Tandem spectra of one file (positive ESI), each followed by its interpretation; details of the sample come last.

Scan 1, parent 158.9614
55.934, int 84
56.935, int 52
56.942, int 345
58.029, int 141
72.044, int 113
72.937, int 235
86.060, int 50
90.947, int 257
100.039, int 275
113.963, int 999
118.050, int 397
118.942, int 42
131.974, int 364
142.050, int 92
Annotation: Reads as inorganic or metal-containing ion. Observed at 1.0 min.

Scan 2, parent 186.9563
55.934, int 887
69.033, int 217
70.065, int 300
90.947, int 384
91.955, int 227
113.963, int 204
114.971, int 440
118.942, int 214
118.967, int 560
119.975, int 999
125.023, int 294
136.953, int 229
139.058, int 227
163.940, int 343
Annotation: Reads as inorganic or metal-containing ion. Observed at 1.0 min.

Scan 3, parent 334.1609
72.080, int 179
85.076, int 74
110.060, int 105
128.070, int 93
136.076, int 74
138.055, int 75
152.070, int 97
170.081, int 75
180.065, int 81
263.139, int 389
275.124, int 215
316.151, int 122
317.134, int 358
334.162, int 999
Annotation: Tentative composition C13H24N3O7+. This ion alone may not settle the call. Observed at 1.0 min.
Peaks: m/z 72.080 C4H10N+; m/z 85.076 C4H9N2+; m/z 110.060 C6H8NO+; m/z 128.070 C6H10NO2+; m/z 136.076 C8H10NO+; m/z 138.055 C7H8NO2+; m/z 152.070 C8H10NO2+; m/z 170.081 C8H12NO3+; m/z 180.065 C9H10NO3+; m/z 275.124 C11H19N2O6+; m/z 317.134 C13H21N2O7+; m/z 334.162 precursor

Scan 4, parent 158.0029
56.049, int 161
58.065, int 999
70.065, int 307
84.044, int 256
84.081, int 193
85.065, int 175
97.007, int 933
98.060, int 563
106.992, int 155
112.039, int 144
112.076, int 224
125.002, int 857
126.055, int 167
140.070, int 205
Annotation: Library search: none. Formula: undetermined. Observed at 1.0 min.

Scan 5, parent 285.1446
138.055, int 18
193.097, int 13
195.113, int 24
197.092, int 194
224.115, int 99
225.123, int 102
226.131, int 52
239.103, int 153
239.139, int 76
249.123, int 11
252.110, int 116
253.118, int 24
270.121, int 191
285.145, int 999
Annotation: Likely Palythene, CC=CNC1=C(OC)C(=NCC(=O)O)CC(O)(CO)C1 (C13H20N2O5, [M+H]+). Observed at 1.0 min.
Peaks: m/z 138.055 C7H8NO2+; m/z 193.097 C10H13N2O2+; m/z 195.113 C10H15N2O2+; m/z 197.092 C9H13N2O3+; m/z 224.115 C11H16N2O3+•; m/z 225.123 C11H17N2O3+ (piece *N=C1CC(O)(CO)CC(NC=CC)=C1OC); m/z 226.131 C11H18N2O3+•; m/z 239.103 C11H15N2O4+; m/z 239.139 C12H19N2O3+; m/z 249.123 C13H17N2O3+; m/z 252.110 C12H16N2O4+•; m/z 253.118 C12H17N2O4+; m/z 270.121 C12H18N2O5+•; m/z 285.145 precursor
Ranked candidates for C13H20N2O5 [M+H]+: 0.76 Palythene, CC=CNC1=C(OC)C(=NCC(=O)O)CC(O)(CO)C1; 0.24 not listed

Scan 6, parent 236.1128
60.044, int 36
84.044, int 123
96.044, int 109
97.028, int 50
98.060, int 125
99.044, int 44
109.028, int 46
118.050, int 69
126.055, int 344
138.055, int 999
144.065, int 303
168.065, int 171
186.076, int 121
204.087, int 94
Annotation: Likely Methyl 2-acetamido-2-deoxy-glucopyranoside, COC1OC(CO)C(O)C(O)C1NC(C)=O or a close isomer (C9H17NO6, [M+H]+). Likely class: Organooxygen compounds. Observed at 1.0 min.
Peaks: m/z 84.044 C4H6NO+; m/z 96.044 C5H6NO+; m/z 97.028 C5H5O2+; m/z 98.060 C5H8NO+; m/z 99.044 C5H7O2+; m/z 109.028 C6H5O2+; m/z 118.050 C4H8NO3+; m/z 126.055 C6H8NO2+; m/z 138.055 C7H8NO2+; m/z 144.065 C6H10NO3+; m/z 168.065 C8H10NO3+; m/z 186.076 C8H12NO4+; m/z 204.087 C8H14NO5+

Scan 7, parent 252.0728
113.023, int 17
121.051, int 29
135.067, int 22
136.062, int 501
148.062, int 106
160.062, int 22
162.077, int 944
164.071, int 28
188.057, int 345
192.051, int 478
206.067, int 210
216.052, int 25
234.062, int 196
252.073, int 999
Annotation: Likely 2-(9H-purin-6-ylamino)butanedioic acid, O=C(O)CC(Nc1ncnc2[nH]cnc12)C(=O)O (C9H9N5O4, [M+H]+). Likely class: Carboxylic acids and derivatives. Observed at 1.1 min.
Peaks: m/z 136.062 C5H6N5+ protonated adenine; m/z 148.062 C6H6N5+; m/z 162.077 C7H8N5+; m/z 188.057 C8H6N5O+; m/z 192.051 C7H6N5O2+ (piece *C(Nc1ncnc2[nH]cnc12)C(=O)O); m/z 206.067 C8H8N5O2+; m/z 234.062 C9H8N5O3+; m/z 252.073 precursor
Ranked candidates for C9H9N5O4 [M+H]+: 0.71 2-(9H-purin-6-ylamino)butanedioic acid, O=C(O)CC(Nc1ncnc2[nH]cnc12)C(=O)O; 0.29 not listed

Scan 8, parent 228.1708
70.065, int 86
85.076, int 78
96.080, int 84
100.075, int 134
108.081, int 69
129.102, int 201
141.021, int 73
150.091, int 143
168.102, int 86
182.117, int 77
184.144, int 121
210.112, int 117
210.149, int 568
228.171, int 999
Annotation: Tentative composition C11H22N3O2+. The call may need more than this one scan. Observed at 1.1 min.
Peaks: m/z 70.065 C4H8N+; m/z 85.076 C4H9N2+; m/z 96.080 C6H10N+; m/z 100.075 C5H10NO+; m/z 108.081 C7H10N+; m/z 129.102 C6H13N2O+; m/z 150.091 C9H12NO+; m/z 168.102 C9H14NO2+; m/z 182.117 C10H16NO2+; m/z 184.144 C9H18N3O+; m/z 228.171 precursor

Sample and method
MS platform: Orbitrap Fusion Lumos
Preparation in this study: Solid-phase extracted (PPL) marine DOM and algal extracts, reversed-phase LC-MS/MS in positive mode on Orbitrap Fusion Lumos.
Sample: material: algal extract mixed with marine dissolved organic matter; method: positive mode, MS2, Orbitrap Fusion Lumos
Dataset: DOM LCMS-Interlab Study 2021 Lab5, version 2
